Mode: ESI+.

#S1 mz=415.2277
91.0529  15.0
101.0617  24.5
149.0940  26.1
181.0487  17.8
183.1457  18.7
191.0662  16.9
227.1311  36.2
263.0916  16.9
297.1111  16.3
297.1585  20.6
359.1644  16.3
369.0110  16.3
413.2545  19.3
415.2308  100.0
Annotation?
Mass differences fit C4H8 to 359.1644. Formula: undetermined. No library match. It comes off at 4.4 min.

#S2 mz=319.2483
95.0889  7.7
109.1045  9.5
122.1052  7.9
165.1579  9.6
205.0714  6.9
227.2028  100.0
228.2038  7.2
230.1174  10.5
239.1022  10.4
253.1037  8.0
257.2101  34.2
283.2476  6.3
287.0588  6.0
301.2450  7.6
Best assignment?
Best ion formula, uncertain: C17H35O5+. A better scan would help confirm this. It comes off at 5.9 min.

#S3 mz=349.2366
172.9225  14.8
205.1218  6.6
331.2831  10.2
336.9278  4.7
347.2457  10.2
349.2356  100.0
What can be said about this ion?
Best ion formula, uncertain: C21H33O4+. It comes off at 6.4 min.

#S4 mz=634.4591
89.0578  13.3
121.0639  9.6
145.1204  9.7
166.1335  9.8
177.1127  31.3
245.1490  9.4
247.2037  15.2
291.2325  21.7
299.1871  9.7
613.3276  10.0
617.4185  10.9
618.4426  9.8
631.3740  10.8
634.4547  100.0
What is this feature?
Formula: undetermined. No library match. It comes off at 6.4 min.

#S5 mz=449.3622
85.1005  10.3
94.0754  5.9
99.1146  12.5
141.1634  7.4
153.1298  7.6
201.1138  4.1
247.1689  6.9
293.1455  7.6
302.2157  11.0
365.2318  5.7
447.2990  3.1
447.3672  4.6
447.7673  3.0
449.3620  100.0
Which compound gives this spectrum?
Small ions: 141.1634 C10H21+, 85.1005 C6H13+. Formula: undetermined. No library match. It comes off at 8.8 min.

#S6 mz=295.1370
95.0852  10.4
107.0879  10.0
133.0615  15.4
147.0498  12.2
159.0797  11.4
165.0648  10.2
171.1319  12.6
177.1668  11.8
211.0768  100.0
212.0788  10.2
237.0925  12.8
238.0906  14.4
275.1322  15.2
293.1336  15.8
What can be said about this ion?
Mass differences fit HF to 275.1322. Small ions: 95.0852 C7H11+. Formula: undetermined. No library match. It comes off at 4.7 min.

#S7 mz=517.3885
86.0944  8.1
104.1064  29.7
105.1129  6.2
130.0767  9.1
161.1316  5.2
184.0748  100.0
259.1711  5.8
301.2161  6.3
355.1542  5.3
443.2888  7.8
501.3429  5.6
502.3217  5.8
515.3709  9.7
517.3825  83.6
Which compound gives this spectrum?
Small ions: 105.1129 C3H13N4+, 104.1064 C5H14NO+. Possible markers: 104.1064 (choline). Formula: undetermined. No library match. It comes off at 5.7 min.

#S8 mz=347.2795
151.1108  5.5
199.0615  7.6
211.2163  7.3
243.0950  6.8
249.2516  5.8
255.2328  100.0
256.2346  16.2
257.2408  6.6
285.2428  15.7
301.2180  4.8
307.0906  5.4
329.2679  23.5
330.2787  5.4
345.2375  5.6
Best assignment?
Tentatively the lipid MG 16:0;O (C19H38O5, [M+H]+). Confidence 0.68. It comes off at 6.5 min.
Annotated peaks: m/z 329.2679 C19H37O4+ (loss of H2O) | m/z 285.2428 C17H33O3+ (loss of C2H6O2) | m/z 255.2328 C16H31O2+ (loss of C3H8O3) | m/z 151.1108 C10H15O+ (loss of C9H24O4)

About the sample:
Organism or sample type: Homo sapiens
MS platform: maXis
Study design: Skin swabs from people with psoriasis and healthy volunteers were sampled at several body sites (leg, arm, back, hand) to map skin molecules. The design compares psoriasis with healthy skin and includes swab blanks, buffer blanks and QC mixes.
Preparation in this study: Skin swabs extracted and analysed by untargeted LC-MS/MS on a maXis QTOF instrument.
Material: skin swab
Clinical group: psoriasis
Data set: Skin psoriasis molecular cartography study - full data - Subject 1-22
